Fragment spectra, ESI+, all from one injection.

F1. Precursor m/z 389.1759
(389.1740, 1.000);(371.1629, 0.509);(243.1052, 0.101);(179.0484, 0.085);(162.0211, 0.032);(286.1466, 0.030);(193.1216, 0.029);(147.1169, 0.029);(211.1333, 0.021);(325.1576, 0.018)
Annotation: C17H29N2O6S+; most likely C17H28N2O6S as [M+H]+. No structure assigned. Class: Carboxylic acids and derivatives. Confidence 0.85. RT = 239 s.
Fragment ions: 147.1169 = C11H15+ | 162.0211 = C5H8NO3S+ | 193.1216 = C12H17O2+ | 211.1333 = C12H19O3+ | 243.1052 = C12H19O3S+ | 286.1466 = C14H24NO3S+ | 371.1629 = C17H27N2O5S+ loss of H2O | 389.1740 = C17H29N2O6S+ precursor

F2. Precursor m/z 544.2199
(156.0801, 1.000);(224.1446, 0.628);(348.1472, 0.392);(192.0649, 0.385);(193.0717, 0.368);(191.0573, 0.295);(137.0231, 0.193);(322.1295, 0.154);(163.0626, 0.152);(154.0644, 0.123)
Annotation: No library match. Formula: undetermined. Small ions: 156.0801 C11H10N+. RT = 244 s

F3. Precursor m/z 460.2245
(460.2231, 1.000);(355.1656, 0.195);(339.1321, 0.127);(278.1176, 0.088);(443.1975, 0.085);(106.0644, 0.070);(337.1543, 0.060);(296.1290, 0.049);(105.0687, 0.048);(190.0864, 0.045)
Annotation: C27H30N3O4+; most likely C27H29N3O4 as [M+H]+. No structure assigned. Confidence 0.83. RT = 246 s.
Fragment ions: 105.0687 = C8H9+ | 106.0644 = C7H8N+ | 190.0864 = C11H12NO2+ | 278.1176 = C18H16NO2+ | 337.1543 = C20H21N2O3+ | 339.1321 = C19H19N2O4+ | 443.1975 = C27H27N2O4+ loss of NH3 | 460.2231 = C27H30N3O4+ precursor
Candidates for C27H29N3O4 [M+H]+, with the chance of each: NC(CC(=O)NC(CC(=O)NC(CC(=O)O)c1ccccc1)c1ccccc1)c1ccccc1 (in silico): 0.17 | other: 0.83

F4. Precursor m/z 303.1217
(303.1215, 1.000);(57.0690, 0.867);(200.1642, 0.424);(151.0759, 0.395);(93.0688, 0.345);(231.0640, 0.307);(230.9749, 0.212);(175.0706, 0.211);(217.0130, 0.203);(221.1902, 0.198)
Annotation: Best ion formula, uncertain: C15H20NaO5+. RT = 247 s

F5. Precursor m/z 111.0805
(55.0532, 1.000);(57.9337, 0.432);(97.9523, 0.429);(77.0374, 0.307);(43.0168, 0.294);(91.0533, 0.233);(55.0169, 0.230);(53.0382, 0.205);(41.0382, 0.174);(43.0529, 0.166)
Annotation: C7H11O+; most likely C7H10O as [M+H]+. No structure assigned. Confidence 0.73. RT = 251 s.
Fragment ions: 41.0382 = C3H5+ loss of C4H6O | 43.0168 = C2H3O+ loss of C5H8 | 53.0382 = C4H5+ loss of C3H6O | 55.0169 = C3H3O+ loss of C4H8 | 55.0532 = C4H7+ loss of C3H4O | 77.0374 = C6H5+ loss of CH6O

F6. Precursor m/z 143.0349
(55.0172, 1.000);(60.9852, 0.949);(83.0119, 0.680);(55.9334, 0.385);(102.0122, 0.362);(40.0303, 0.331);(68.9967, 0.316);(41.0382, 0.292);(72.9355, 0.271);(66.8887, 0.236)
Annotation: Best ion formula, uncertain: C6H7O4+. Confidence 0.74. RT = 252 s.
Fragment ions: 41.0382 = C3H5+ | 55.0172 = C3H3O+ loss of C3H4O3 | 68.9967 = C3HO2+ loss of C3H6O2 | 83.0119 = C4H3O2+ loss of C2H4O2

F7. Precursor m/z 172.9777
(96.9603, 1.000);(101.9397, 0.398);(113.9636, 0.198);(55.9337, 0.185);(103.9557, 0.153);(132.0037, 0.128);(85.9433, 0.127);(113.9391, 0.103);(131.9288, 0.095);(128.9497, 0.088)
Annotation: Reads as inorganic or metal-containing ion. Confidence 0.80. RT = 254 s

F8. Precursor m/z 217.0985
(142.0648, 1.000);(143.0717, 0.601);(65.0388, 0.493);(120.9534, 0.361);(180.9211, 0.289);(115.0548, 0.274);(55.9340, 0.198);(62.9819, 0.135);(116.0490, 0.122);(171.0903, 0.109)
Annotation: C12H13N2O2+; most likely C12H12N2O2 as [M+H]+. No structure assigned. Confidence 0.90. RT = 255 s.
Fragment ions: 65.0388 = C5H5+ | 115.0548 = C9H7+ | 116.0490 = C8H6N+ | 142.0648 = C10H8N+ loss of C2H5NO2 | 143.0717 = C10H9N+• | 171.0903 = C11H11N2+ loss of CH2O2

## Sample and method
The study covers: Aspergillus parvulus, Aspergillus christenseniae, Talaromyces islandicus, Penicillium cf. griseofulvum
Instrument: 6545 Q-TOF LC/MS
Dataset: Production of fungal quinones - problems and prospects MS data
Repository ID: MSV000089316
